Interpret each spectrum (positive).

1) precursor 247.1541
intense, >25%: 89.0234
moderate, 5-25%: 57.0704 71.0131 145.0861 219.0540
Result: Tentatively dibutyl (s)-malate, CCCCOC(=O)CC(O)C(=O)OCCCC (C12H22O5, [M+H]+). Class: Hydroxy acids and derivatives. It comes off at 4.4 min.
Chance of each structure for C12H22O5 [M+H]+: 0.56 dibutyl (s)-malate, CCCCOC(=O)CC(O)C(=O)OCCCC | 0.44 none of these
Assigned peaks: 57.0704: C4H9+ | 71.0131: C3H3O2+ | 89.0234: C3H5O3+ | 145.0861: C7H13O3+

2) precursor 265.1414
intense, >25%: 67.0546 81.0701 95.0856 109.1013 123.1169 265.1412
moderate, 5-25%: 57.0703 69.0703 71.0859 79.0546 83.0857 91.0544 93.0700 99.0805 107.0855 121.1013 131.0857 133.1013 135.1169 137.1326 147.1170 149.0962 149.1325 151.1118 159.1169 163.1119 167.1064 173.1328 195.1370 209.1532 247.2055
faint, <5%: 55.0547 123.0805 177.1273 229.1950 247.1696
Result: Likely formula C13H22O4 ([M+Na]+, ion C13H22NaO4+). It comes off at 4.5 min.
Assigned peaks: 55.0547: C4H7+ | 57.0703: C4H9+ | 67.0546: C5H7+ | 69.0703: C5H9+ | 71.0859: C5H11+ | 79.0546: C6H7+ | 81.0701: C6H9+ | 83.0857: C6H11+ | 91.0544: C7H7+ | 93.0700: C7H9+ | 95.0856: C7H11+ | 99.0805: C6H11O+ | 107.0855: C8H11+ | 109.1013: C8H13+ | 121.1013: C9H13+ | 123.0805: C8H11O+ | 123.1169: C9H15+ | 131.0857: C10H11+ | 133.1013: C10H13+ | 135.1169: C10H15+ | 137.1326: C10H17+ | 147.1170: C11H15+ | 149.0962: C10H13O+ | 149.1325: C11H17+ | 151.1118: C10H15O+ | 159.1169: C12H15+ | 163.1119: C11H15O+ | 167.1064: C10H15O2+ | 173.1328: C13H17+ | 177.1273: C12H17O+ | 265.1412: C13H22NaO4+ (precursor)

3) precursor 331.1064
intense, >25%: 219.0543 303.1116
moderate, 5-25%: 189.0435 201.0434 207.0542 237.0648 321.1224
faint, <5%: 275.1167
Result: Reads as metal adduct ion. It comes off at 4.4 min.

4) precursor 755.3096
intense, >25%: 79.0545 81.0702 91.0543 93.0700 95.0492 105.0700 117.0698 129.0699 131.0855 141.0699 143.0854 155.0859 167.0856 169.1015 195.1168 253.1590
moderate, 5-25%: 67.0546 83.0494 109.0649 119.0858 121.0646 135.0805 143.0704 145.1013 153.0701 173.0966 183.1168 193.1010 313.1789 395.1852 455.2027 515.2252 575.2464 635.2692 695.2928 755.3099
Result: Tentative composition C34H52NaO17+. Another ion of the same compound would help confirm this. It comes off at 4.4 min.
Assigned peaks: 67.0546: C5H7+ | 79.0545: C6H7+ | 81.0702: C6H9+ | 83.0494: C5H7O+ | 91.0543: C7H7+ | 93.0700: C7H9+ | 95.0492: C6H7O+ | 105.0700: C8H9+ | 109.0649: C7H9O+ | 117.0698: C9H9+ | 119.0858: C9H11+ | 121.0646: C8H9O+ | 129.0699: C10H9+ | 131.0855: C10H11+ | 135.0805: C9H11O+ | 141.0699: C11H9+ | 143.0704: C7H11O3+ | 143.0854: C11H11+ | 145.1013: C11H13+ | 153.0701: C12H9+ | 155.0859: C12H11+ | 167.0856: C13H11+ | 169.1015: C13H13+ | 173.0966: C12H13O+ | 183.1168: C14H15+ | 193.1010: C15H13+ | 195.1168: C15H15+ | 253.1590: C18H21O+ | 395.1852: C24H27O5+ | 515.2252: C26H36NaO9+ | 575.2464: C28H40NaO11+ | 695.2928: C34H47O15+ | 755.3099: C34H52NaO17+ (precursor)

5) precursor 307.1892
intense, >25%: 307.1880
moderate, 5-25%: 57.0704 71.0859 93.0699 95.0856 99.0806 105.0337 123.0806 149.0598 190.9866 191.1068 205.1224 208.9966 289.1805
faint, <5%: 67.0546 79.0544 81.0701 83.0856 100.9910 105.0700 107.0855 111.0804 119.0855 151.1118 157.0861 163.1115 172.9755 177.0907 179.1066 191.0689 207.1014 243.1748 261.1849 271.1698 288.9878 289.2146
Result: Losses from the precursor: CH2O2 to 261.1849. Fragments with one fitting formula: 163.1115 C11H15O+, 157.0861 C8H13O3+, 151.1118 C10H15O+, 123.0806 C8H11O+, 119.0855 C9H11+, 111.0804 C7H11O+, 107.0855 C8H11+, 105.0700 C8H9+, 99.0806 C6H11O+, 95.0856 C7H11+, 93.0699 C7H9+, 83.0856 C6H11+, 81.0701 C6H9+, 79.0544 C6H7+, 71.0859 C5H11+, 67.0546 C5H7+, 57.0704 C4H9+. Formula: undetermined. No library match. It comes off at 4.4 min.

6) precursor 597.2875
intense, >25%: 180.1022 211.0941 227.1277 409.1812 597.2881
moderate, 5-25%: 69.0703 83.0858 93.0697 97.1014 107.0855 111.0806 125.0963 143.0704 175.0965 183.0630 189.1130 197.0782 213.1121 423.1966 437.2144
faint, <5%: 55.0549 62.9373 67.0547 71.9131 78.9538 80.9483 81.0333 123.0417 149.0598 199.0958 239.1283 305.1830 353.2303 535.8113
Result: Composition C28H46NaO12+; not identified further. Class: Glycerolipids. It comes off at 4.4 min.
Assigned peaks: 55.0549: C4H7+ | 67.0547: C5H7+ | 69.0703: C5H9+ | 81.0333: C5H5O+ | 83.0858: C6H11+ | 93.0697: C7H9+ | 97.1014: C7H13+ | 107.0855: C8H11+ | 111.0806: C7H11O+ | 123.0417: C5H8NaO2+ | 125.0963: C8H13O+ | 143.0704: C7H11O3+ | 149.0598: C9H9O2+ | 175.0965: C8H15O4+ | 183.0630: C7H12NaO4+ | 189.1130: C9H17O4+ | 197.0782: C8H14NaO4+ | 199.0958: C10H15O4+ | 211.0941: C9H16NaO4+ | 213.1121: C11H17O4+ | 227.1277: C12H19O4+ | 239.1283: C13H19O4+ | 353.2303: C18H34NaO5+ | 437.2144: C21H34NaO8+ | 597.2881: C28H46NaO12+ (precursor)

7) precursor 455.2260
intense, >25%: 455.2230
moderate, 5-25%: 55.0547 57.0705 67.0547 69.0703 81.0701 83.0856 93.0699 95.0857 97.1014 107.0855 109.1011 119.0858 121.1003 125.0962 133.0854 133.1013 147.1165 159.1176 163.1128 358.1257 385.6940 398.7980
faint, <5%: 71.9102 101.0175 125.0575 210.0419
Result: Tentative composition C21H36NaO9+. The call may need more than this one scan. It comes off at 4.4 min.
Assigned peaks: 55.0547: C4H7+ | 57.0705: C4H9+ | 67.0547: C5H7+ | 69.0703: C5H9+ | 81.0701: C6H9+ | 83.0856: C6H11+ | 93.0699: C7H9+ | 95.0857: C7H11+ | 97.1014: C7H13+ | 107.0855: C8H11+ | 109.1011: C8H13+ | 119.0858: C9H11+ | 125.0575: C5H10NaO2+ | 125.0962: C8H13O+ | 133.0854: C6H13O3+ | 133.1013: C10H13+ | 147.1165: C11H15+ | 159.1176: C12H15+ | 163.1128: C11H15O+ | 455.2230: C21H36NaO9+ (precursor)

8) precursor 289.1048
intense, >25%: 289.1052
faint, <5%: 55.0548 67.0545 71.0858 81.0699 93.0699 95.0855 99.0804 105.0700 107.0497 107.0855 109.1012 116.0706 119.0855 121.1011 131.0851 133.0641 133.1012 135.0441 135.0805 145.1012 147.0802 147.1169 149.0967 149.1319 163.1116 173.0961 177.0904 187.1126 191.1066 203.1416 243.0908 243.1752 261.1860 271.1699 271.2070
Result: Likely formula C14H18O5 ([M+Na]+, ion C14H18NaO5+). It comes off at 4.4 min.
Assigned peaks: 55.0548: C4H7+ | 67.0545: C5H7+ | 71.0858: C5H11+ | 81.0699: C6H9+ | 93.0699: C7H9+ | 95.0855: C7H11+ | 99.0804: C6H11O+ | 105.0700: C8H9+ | 107.0497: C7H7O+ | 107.0855: C8H11+ | 109.1012: C8H13+ | 119.0855: C9H11+ | 121.1011: C9H13+ | 131.0851: C10H11+ | 133.0641: C9H9O+ | 133.1012: C10H13+ | 135.0441: C8H7O2+ | 135.0805: C9H11O+ | 145.1012: C11H13+ | 147.0802: C10H11O+ | 147.1169: C11H15+ | 149.0967: C10H13O+ | 149.1319: C11H17+ | 163.1116: C11H15O+ | 173.0961: C12H13O+ | 177.0904: C11H13O2+ | 187.1126: C13H15O+ | 191.1066: C12H15O2+ | 289.1052: C14H18NaO5+ (precursor)

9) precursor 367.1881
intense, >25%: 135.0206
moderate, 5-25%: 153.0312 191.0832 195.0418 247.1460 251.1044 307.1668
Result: Likely formula C16H31O7P ([M+H]+, ion C16H32O7P+). Another ion of the same compound would help confirm this. It comes off at 4.5 min.
Assigned peaks: 135.0206: C4H8O3P+ | 153.0312: C4H10O4P+ | 191.0832: C8H16O3P+ | 195.0418: C6H12O5P+ | 247.1460: C12H24O3P+ | 251.1044: C10H20O5P+ | 307.1668: C14H28O5P+

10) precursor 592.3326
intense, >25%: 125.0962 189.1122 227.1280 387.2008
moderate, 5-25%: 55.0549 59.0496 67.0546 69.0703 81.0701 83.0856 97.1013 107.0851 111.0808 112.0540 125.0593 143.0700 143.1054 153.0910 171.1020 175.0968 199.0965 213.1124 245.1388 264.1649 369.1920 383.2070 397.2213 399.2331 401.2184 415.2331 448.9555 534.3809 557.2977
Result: Tentative composition C28H50NO12+. It comes off at 4.4 min.
Assigned peaks: 55.0549: C4H7+ | 59.0496: C3H7O+ | 67.0546: C5H7+ | 69.0703: C5H9+ | 81.0701: C6H9+ | 83.0856: C6H11+ | 97.1013: C7H13+ | 107.0851: C8H11+ | 111.0808: C7H11O+ | 125.0593: C7H9O2+ | 125.0962: C8H13O+ | 143.0700: C7H11O3+ | 153.0910: C9H13O2+ | 171.1020: C9H15O3+ | 175.0968: C8H15O4+ | 189.1122: C9H17O4+ | 199.0965: C10H15O4+ | 213.1124: C11H17O4+ | 227.1280: C12H19O4+ | 245.1388: C12H21O5+ | 369.1920: C19H29O7+ | 383.2070: C20H31O7+ | 387.2008: C19H31O8+ | 397.2213: C21H33O7+ | 401.2184: C20H33O8+ | 415.2331: C21H35O8+ | 557.2977: C28H45O11+

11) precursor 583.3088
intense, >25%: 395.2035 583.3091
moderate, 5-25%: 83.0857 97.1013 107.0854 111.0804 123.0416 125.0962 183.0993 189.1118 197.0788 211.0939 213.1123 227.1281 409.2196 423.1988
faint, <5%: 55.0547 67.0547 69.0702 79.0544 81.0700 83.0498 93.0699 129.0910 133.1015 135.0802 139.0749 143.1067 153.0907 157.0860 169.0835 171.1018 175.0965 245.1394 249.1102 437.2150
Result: Tentative composition C28H48NaO11+. It comes off at 4.5 min.
Assigned peaks: 55.0547: C4H7+ | 67.0547: C5H7+ | 69.0702: C5H9+ | 79.0544: C6H7+ | 81.0700: C6H9+ | 83.0498: C5H7O+ | 83.0857: C6H11+ | 93.0699: C7H9+ | 97.1013: C7H13+ | 107.0854: C8H11+ | 111.0804: C7H11O+ | 123.0416: C5H8NaO2+ | 125.0962: C8H13O+ | 129.0910: C7H13O2+ | 133.1015: C10H13+ | 135.0802: C9H11O+ | 139.0749: C8H11O2+ | 143.1067: C8H15O2+ | 153.0907: C9H13O2+ | 157.0860: C8H13O3+ | 169.0835: C7H14NaO3+ | 171.1018: C9H15O3+ | 175.0965: C8H15O4+ | 183.0993: C8H16NaO3+ | 189.1118: C9H17O4+ | 197.0788: C8H14NaO4+ | 211.0939: C9H16NaO4+ | 213.1123: C11H17O4+ | 227.1281: C12H19O4+ | 245.1394: C12H21O5+ | 249.1102: C12H18NaO4+ | 395.2035: C19H32NaO7+ | 409.2196: C20H34NaO7+ | 423.1988: C20H32NaO8+ | 437.2150: C21H34NaO8+ | 583.3091: C28H48NaO11+ (precursor)

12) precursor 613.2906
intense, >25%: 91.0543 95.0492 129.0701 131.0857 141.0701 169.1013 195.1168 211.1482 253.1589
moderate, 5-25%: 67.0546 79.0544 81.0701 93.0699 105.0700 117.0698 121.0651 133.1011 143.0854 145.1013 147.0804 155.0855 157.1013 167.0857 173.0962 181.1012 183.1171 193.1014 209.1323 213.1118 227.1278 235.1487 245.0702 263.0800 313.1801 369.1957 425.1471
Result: Fragments with one fitting formula: 169.1013 C13H13+, 157.1013 C12H13+, 155.0855 C12H11+, 145.1013 C11H13+, 143.0854 C11H11+, 141.0701 C11H9+, 133.1011 C10H13+, 131.0857 C10H11+, 129.0701 C10H9+, 121.0651 C8H9O+, 117.0698 C9H9+, 105.0700 C8H9+, 95.0492 C6H7O+, 93.0699 C7H9+, 91.0543 C7H7+, 81.0701 C6H9+, 79.0544 C6H7+, 67.0546 C5H7+. Formula candidates: C27H51O11P2+, score 0.25; C32H47NaO8P+, score 0.13; C36H41N2O7+, score 0.08. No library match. It comes off at 4.4 min.

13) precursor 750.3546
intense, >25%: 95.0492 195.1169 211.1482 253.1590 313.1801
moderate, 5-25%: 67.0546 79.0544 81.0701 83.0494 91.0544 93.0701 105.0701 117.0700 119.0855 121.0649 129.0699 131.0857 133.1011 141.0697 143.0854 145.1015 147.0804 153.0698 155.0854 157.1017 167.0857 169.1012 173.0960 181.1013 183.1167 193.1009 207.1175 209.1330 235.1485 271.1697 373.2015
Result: Likely formula C34H52O17 ([M+NH4]+, ion C34H56NO17+). It comes off at 4.4 min.
Assigned peaks: 67.0546: C5H7+ | 79.0544: C6H7+ | 81.0701: C6H9+ | 83.0494: C5H7O+ | 91.0544: C7H7+ | 93.0701: C7H9+ | 95.0492: C6H7O+ | 105.0701: C8H9+ | 117.0700: C9H9+ | 119.0855: C9H11+ | 121.0649: C8H9O+ | 129.0699: C10H9+ | 131.0857: C10H11+ | 133.1011: C10H13+ | 141.0697: C11H9+ | 143.0854: C11H11+ | 145.1015: C11H13+ | 147.0804: C10H11O+ | 153.0698: C12H9+ | 155.0854: C12H11+ | 157.1017: C12H13+ | 167.0857: C13H11+ | 169.1012: C13H13+ | 173.0960: C12H13O+ | 181.1013: C14H13+ | 183.1167: C14H15+ | 193.1009: C15H13+ | 195.1169: C15H15+ | 207.1175: C16H15+ | 209.1330: C16H17+ | 211.1482: C16H19+ | 235.1485: C18H19+ | 253.1590: C18H21O+ | 271.1697: C18H23O2+ | 313.1801: C20H25O3+ | 373.2015: C22H29O5+

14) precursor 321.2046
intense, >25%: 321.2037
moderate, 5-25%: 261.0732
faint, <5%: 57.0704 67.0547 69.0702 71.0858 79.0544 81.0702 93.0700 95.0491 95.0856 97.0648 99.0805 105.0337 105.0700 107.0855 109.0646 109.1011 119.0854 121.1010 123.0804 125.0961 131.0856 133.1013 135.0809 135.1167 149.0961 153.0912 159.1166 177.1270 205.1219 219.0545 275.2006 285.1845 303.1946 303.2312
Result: Losses from the precursor: H2O to 303.1946, 2 H2O to 285.1845. Fragments with one fitting formula: 159.1166 C12H15+, 153.0912 C9H13O2+, 149.0961 C10H13O+, 135.1167 C10H15+, 135.0809 C9H11O+, 133.1013 C10H13+, 131.0856 C10H11+, 125.0961 C8H13O+, 123.0804 C8H11O+, 121.1010 C9H13+, 119.0854 C9H11+, 109.1011 C8H13+, 109.0646 C7H9O+, 107.0855 C8H11+, 105.0700 C8H9+, 99.0805 C6H11O+, 97.0648 C6H9O+, 95.0856 C7H11+, 95.0491 C6H7O+, 93.0700 C7H9+, 81.0702 C6H9+, 79.0544 C6H7+, 71.0858 C5H11+, 69.0702 C5H9+, 67.0547 C5H7+, 57.0704 C4H9+. Formula: undetermined. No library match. It comes off at 4.4 min.

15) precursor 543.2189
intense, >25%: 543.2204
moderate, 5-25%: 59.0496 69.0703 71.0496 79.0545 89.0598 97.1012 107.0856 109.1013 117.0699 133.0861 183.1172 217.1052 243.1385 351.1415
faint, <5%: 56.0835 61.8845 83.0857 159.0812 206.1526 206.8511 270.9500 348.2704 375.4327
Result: Tentative composition C27H36NaO10+. Another ion of the same compound would help confirm this. It comes off at 4.4 min.
Assigned peaks: 59.0496: C3H7O+ | 69.0703: C5H9+ | 71.0496: C4H7O+ | 79.0545: C6H7+ | 83.0857: C6H11+ | 89.0598: C4H9O2+ | 97.1012: C7H13+ | 107.0856: C8H11+ | 109.1013: C8H13+ | 117.0699: C9H9+ | 133.0861: C6H13O3+ | 159.0812: C11H11O+ | 183.1172: C14H15+ | 217.1052: C8H18NaO5+ | 243.1385: C16H19O2+ | 351.1415: C16H24NaO7+ | 543.2204: C27H36NaO10+ (precursor)

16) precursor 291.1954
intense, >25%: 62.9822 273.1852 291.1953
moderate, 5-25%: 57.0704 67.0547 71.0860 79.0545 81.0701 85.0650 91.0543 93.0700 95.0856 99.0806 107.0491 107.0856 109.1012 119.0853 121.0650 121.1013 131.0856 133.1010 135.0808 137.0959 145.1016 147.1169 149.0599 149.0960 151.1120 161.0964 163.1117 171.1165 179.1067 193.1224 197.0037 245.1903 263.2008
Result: Composition C18H27O3+; not identified further. It comes off at 4.4 min.
Assigned peaks: 57.0704: C4H9+ | 67.0547: C5H7+ | 71.0860: C5H11+ | 79.0545: C6H7+ | 81.0701: C6H9+ | 85.0650: C5H9O+ | 91.0543: C7H7+ | 93.0700: C7H9+ | 95.0856: C7H11+ | 99.0806: C6H11O+ | 107.0491: C7H7O+ | 107.0856: C8H11+ | 109.1012: C8H13+ | 119.0853: C9H11+ | 121.0650: C8H9O+ | 121.1013: C9H13+ | 131.0856: C10H11+ | 133.1010: C10H13+ | 135.0808: C9H11O+ | 137.0959: C9H13O+ | 145.1016: C11H13+ | 147.1169: C11H15+ | 149.0599: C9H9O2+ | 149.0960: C10H13O+ | 151.1120: C10H15O+ | 161.0964: C11H13O+ | 163.1117: C11H15O+ | 171.1165: C13H15+ | 179.1067: C11H15O2+ | 193.1224: C12H17O2+ | 245.1903: C17H25O+ | 263.2008: C17H27O2+ | 273.1852: C18H25O2+ | 291.1953: C18H27O3+ (precursor)

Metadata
Organism: Homo sapiens
Acquired on: Q Exactive
This injection: extract: ethanol-water (9:1); clinical group: Staphylococcus aureus device infection; material: feces swab; time: day 22; method: C18 reverse phase, positive ESI, Q Exactive; treatment: bacteriophage therapy with antibiotics
Title: Bacteriophage
Tags: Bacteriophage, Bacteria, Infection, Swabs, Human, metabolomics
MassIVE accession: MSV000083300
